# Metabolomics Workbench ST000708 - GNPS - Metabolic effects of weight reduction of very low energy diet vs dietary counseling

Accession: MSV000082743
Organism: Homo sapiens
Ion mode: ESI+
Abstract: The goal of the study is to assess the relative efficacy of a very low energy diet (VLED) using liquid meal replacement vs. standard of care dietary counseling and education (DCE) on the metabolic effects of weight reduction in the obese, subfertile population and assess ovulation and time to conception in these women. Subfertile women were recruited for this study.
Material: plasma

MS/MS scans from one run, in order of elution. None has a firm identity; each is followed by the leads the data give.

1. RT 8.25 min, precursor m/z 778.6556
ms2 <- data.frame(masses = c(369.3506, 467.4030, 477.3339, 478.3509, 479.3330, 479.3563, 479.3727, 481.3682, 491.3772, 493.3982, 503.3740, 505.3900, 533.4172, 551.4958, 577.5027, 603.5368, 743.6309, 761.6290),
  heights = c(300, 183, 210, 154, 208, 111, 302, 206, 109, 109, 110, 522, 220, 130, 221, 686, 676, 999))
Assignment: Tentative composition C47H88NO7+.
Annotated peaks: 369.3506: C27H45+; 478.3509: C28H48NO5+; 479.3727: C29H51O5+; 505.3900: C31H53O5+; 533.4172: C33H57O5+; 577.5027: C33H69O7+; 603.5368: C39H71O4+; 761.6290: C47H85O7+ (loss of NH3)

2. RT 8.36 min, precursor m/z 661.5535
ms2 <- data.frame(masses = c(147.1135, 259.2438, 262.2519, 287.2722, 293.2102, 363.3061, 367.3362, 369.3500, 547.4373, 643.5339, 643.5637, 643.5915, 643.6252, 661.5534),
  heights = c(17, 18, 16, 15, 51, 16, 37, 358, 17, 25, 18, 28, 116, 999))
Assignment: Tentative composition C45H73O3+.
Structure candidates for C45H72O3 [M+H]+, most likely first: CCCCCCCCCC(C)Oc1ccc(C(=O)OC2CCC3(C)C(=CCC4C3CCC3(C)C(C(C)CCCC(C)C)CCC43)C2)cc1 0.11; something else 0.89
Annotated peaks: 287.2722: C21H35+; 293.2102: C18H29O3+; 363.3061: C27H39+; 367.3362: C27H43+; 369.3500: C27H45+; 661.5534: C45H73O3+ (precursor)

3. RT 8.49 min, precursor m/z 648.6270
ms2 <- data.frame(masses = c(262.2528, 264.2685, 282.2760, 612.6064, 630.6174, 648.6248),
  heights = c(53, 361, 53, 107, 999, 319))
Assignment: Tentatively the lipid Cer 42:2;O2 (C42H81NO3, [M+H]+).
Annotated peaks: 262.2528: C18H32N+; 264.2685: C18H34N+; 612.6064: C42H78NO+ (loss of 2 H2O); 630.6174: C42H80NO2+ (loss of H2O); 648.6248: C42H82NO3+ (precursor)

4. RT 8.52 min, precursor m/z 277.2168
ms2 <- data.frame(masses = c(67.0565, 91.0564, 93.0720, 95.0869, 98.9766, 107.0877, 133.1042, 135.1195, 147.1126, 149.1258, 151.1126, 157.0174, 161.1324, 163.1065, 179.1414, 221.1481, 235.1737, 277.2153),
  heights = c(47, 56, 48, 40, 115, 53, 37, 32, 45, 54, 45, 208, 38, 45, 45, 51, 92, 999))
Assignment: Tentative composition C18H29O2+.

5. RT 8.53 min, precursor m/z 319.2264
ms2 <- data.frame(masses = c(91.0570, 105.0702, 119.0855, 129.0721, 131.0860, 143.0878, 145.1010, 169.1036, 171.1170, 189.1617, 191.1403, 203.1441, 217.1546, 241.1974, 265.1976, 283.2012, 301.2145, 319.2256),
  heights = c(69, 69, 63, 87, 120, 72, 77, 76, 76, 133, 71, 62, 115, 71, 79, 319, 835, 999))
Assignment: Tentative composition C20H31O3+. Another ion of the same compound would help confirm this.
Annotated peaks: 105.0702: C8H9+; 119.0855: C9H11+; 131.0860: C10H11+; 145.1010: C11H13+; 171.1170: C13H15+; 203.1441: C14H19O+; 301.2145: C20H29O2+ (loss of H2O); 319.2256: C20H31O3+ (precursor)

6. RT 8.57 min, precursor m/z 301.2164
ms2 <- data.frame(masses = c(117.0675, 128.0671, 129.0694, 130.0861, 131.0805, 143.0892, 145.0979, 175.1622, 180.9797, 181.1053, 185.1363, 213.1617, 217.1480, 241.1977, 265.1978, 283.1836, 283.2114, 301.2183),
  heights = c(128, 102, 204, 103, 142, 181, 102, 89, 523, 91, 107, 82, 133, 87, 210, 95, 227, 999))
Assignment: Composition C20H29O2+; not identified further. Much of the strong signal is not assigned to this ion.

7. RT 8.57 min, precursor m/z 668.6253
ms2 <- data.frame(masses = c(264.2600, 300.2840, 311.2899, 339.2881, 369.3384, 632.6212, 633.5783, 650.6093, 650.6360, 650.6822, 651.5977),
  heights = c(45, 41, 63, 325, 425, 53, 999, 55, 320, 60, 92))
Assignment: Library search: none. Tentative formulas, best first: C40H82N3O4+ 0.44.

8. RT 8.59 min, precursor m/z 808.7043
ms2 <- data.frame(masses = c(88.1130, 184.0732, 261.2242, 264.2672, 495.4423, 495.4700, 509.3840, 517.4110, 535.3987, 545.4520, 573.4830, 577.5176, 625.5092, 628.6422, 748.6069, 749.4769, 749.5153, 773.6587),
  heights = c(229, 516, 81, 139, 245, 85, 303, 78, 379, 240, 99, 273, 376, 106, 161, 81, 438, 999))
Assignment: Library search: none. No confident formula. Losses from the precursor: C6H12O6 to 628.6422. Fragments with one fitting formula: 88.1130 C5H14N+.

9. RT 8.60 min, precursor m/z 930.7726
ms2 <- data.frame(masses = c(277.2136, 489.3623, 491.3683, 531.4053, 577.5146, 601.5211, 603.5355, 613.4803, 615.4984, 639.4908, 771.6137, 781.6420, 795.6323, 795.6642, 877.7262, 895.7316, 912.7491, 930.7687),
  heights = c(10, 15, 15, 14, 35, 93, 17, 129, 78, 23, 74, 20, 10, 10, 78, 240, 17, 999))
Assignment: Composition C57H104NO8+; not identified further.
Annotated peaks: 491.3683: C37H47+; 531.4053: C33H55O5+; 601.5211: C39H69O4+; 603.5355: C39H71O4+; 613.4803: C39H65O5+; 615.4984: C39H67O5+; 771.6137: C48H83O7+; 877.7262: C57H97O6+ (loss of 2 H2O + NH3); 930.7687: C57H104NO8+ (precursor)

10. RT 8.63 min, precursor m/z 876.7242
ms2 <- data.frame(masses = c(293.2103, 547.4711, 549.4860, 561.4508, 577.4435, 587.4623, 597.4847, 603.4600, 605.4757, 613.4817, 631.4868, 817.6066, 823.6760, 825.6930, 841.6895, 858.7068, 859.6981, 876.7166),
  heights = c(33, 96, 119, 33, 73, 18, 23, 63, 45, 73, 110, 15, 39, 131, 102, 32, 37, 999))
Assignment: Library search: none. No confident formula. Losses from the precursor: NH3 to 859.6981, H2O + NH3 to 841.6895.

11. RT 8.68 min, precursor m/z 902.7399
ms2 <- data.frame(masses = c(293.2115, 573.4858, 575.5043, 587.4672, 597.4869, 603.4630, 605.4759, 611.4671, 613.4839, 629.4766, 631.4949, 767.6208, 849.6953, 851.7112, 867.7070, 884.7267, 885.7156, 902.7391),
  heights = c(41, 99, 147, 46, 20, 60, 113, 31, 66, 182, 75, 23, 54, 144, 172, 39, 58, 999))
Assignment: Tentative composition C55H100NO8+.
Annotated peaks: 293.2115: C18H29O3+; 573.4858: C37H65O4+; 575.5043: C37H67O4+; 587.4672: C37H63O5+; 597.4869: C39H65O4+; 603.4630: C37H63O6+; 605.4759: C37H65O6+; 613.4839: C39H65O5+; 629.4766: C39H65O6+; 631.4949: C39H67O6+; 849.6953: C55H93O6+ (loss of 2 H2O + NH3); 867.7070: C55H95O7+ (loss of H2O + NH3); 885.7156: C55H97O8+ (loss of NH3); 902.7391: C55H100NO8+ (precursor)

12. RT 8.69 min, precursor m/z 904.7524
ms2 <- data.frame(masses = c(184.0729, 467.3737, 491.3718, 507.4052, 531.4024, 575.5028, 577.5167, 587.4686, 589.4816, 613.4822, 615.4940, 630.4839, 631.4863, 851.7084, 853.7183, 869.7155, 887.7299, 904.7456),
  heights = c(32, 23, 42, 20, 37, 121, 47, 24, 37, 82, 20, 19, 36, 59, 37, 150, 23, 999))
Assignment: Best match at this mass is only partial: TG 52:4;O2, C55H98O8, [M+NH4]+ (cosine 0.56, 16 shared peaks). No confident formula. Losses from the precursor: NH3 to 887.7299, H2O + NH3 to 869.7155.

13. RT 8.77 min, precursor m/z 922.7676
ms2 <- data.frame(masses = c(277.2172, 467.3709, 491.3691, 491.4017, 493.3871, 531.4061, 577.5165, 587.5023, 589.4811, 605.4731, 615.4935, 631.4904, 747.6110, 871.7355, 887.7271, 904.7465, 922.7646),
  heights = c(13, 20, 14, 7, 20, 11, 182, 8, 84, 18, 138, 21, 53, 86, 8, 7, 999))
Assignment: Tentative composition C55H104NO9+.
Annotated peaks: 277.2172: C18H29O2+; 467.3709: C28H51O5+; 491.3691: C37H47+; 493.3871: C30H53O5+; 577.5165: C37H69O4+; 587.5023: C38H67O4+; 589.4811: C37H65O5+; 747.6110: C46H83O7+; 887.7271: C55H99O8+ (loss of H2O + NH3); 922.7646: C55H104NO9+ (precursor)

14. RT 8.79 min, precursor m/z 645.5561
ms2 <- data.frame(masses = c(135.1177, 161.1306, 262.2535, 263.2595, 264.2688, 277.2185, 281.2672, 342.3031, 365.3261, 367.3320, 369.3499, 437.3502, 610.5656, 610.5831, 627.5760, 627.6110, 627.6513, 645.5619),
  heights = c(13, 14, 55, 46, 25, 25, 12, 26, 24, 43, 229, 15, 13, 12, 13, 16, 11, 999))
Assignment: Tentative composition C45H73O2+. Another ion of the same compound would help confirm this.

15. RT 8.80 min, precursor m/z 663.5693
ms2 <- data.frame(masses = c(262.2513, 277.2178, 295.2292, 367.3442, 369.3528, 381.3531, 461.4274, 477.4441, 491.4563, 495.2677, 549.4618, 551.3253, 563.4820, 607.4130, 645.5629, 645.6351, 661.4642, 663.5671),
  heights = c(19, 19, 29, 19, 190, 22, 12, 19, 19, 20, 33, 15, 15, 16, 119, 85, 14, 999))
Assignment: C45H75O3+; most likely C45H74O3 as [M+H]+. No structure assigned. Class: Steroids and steroid derivatives.
Annotated peaks: 277.2178: C18H29O2+; 369.3528: C27H45+; 381.3531: C28H45+; 477.4441: C35H57+; 563.4820: C39H63O2+; 645.5629: C45H73O2+ (loss of H2O); 663.5671: C45H75O3+ (precursor)

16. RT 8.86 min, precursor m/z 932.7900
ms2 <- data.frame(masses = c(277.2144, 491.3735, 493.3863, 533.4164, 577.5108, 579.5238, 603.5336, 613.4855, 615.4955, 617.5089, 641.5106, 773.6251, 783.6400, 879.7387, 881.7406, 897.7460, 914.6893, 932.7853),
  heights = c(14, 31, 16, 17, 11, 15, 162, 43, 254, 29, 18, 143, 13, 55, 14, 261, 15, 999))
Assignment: Composition C57H106NO8+; not identified further.
Annotated peaks: 277.2144: C18H29O2+; 491.3735: C30H51O5+; 493.3863: C30H53O5+; 533.4164: C33H57O5+; 603.5336: C39H71O4+; 615.4955: C39H67O5+; 773.6251: C48H85O7+; 879.7387: C57H99O6+ (loss of 2 H2O + NH3); 932.7853: C57H106NO8+ (precursor)

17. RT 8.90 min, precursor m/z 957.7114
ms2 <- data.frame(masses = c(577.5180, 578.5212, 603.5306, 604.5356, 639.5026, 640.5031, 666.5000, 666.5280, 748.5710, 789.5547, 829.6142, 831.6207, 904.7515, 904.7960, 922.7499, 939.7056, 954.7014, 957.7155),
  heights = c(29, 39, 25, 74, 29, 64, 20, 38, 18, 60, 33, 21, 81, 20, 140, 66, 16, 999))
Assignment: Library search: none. No confident formula. Losses from the precursor: H2O to 939.7056.

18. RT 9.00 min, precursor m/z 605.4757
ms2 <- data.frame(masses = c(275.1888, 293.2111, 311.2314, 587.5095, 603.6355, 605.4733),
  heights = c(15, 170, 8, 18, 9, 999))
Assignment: Tentative composition C37H65O6+. Class: Fatty Acyls.
Annotated peaks: 293.2111: C18H29O3+; 605.4733: C37H65O6+ (precursor)

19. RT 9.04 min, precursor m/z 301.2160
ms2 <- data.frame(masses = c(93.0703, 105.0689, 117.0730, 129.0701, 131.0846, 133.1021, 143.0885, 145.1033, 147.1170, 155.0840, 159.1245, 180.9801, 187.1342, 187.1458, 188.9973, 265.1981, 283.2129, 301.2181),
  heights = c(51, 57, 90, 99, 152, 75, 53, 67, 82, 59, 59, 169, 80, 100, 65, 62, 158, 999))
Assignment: Composition C20H29O2+; not identified further.

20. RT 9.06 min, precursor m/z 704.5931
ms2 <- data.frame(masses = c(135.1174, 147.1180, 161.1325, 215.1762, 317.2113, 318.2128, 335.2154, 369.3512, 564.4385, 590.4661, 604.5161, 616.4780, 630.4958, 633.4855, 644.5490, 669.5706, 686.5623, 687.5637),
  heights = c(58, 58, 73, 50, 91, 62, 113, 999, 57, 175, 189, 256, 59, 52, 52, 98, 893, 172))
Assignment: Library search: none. No confident formula. Fragments with one fitting formula: 161.1325 C12H17+, 135.1174 C10H15+.

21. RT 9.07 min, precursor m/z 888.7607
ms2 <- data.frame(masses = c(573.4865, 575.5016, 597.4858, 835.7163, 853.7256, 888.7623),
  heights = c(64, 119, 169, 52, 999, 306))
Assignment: C55H102NO7+; most likely C55H98O7 as [M+NH4]+. No structure assigned.
Annotated peaks: 573.4865: C37H65O4+; 575.5016: C37H67O4+; 835.7163: C55H95O5+ (loss of 2 H2O + NH3); 853.7256: C55H97O6+ (loss of H2O + NH3); 888.7623: C55H102NO7+ (precursor)

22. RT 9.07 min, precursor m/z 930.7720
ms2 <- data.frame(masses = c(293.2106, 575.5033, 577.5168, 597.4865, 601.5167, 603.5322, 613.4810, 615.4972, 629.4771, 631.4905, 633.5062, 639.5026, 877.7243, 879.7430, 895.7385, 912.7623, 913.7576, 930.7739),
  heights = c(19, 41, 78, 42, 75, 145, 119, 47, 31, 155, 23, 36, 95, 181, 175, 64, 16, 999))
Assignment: Composition C57H104NO8+; not identified further. Class: Glycerolipids.
Annotated peaks: 293.2106: C18H29O3+; 575.5033: C37H67O4+; 577.5168: C37H69O4+; 597.4865: C39H65O4+; 601.5167: C39H69O4+; 603.5322: C39H71O4+; 613.4810: C39H65O5+; 615.4972: C39H67O5+; 629.4771: C39H65O6+; 631.4905: C39H67O6+; 633.5062: C39H69O6+; 639.5026: C37H69NO7+•; 877.7243: C57H97O6+ (loss of 2 H2O + NH3); 895.7385: C57H99O7+ (loss of H2O + NH3); 912.7623: C57H102NO7+ (loss of H2O); 930.7739: C57H104NO8+ (precursor)

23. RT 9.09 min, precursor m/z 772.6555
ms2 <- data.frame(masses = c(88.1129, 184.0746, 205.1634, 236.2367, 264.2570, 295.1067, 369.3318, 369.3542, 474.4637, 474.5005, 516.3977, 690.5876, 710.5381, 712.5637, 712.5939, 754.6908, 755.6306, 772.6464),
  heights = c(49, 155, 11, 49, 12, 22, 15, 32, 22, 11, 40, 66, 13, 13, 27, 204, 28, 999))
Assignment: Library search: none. No confident formula. Losses from the precursor: NH3 to 755.6306. Fragments with one fitting formula: 88.1129 C5H14N+.

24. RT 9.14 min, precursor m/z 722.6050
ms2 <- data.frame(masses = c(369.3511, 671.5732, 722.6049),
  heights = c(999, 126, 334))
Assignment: Tentative composition C47H80NO4+.
Annotated peaks: 369.3511: C27H45+; 722.6049: C47H80NO4+ (precursor)

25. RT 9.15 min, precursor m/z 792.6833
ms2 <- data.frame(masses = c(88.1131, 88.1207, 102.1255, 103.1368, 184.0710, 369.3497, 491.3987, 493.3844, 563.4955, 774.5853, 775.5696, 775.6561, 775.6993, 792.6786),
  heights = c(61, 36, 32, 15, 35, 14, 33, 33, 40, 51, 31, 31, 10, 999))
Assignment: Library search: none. No confident formula. Losses from the precursor: NH3 to 775.6561. Fragments with one fitting formula: 88.1131 C5H14N+.
